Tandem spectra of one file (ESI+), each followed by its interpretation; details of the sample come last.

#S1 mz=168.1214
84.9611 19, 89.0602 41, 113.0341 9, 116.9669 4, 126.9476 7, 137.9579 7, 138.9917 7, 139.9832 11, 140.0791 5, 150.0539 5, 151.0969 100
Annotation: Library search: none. No formula scored well. RT 0.7 min.

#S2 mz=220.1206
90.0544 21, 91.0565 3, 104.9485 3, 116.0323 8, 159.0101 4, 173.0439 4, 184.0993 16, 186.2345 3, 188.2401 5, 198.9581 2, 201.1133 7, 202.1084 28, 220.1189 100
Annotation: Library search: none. No formula scored well. Neutral losses: 2 H2O to 184.0993. RT 1.3 min.

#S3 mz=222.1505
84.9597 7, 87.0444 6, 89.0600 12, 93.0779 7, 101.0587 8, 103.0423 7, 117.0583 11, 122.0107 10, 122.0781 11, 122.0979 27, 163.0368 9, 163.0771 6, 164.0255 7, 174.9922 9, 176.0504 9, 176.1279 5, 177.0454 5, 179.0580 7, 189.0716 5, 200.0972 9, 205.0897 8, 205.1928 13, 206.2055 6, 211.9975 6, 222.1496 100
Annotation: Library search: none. No formula scored well. Neutral losses: C3H9N to 163.0771. Fragments with one fitting formula: 89.0600 C4H9O2+, 87.0444 C4H7O2+. Often a marker: 89.0600 (polyethylene glycol unit); isomers are possible. RT 2.2 min.

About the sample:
Organism: Homo sapiens
Mass spectrometer: maXis impact HD
Sample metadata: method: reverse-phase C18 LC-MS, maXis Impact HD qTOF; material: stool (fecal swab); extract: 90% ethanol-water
Title: American Gut Phase 1 - Metabolomics
MassIVE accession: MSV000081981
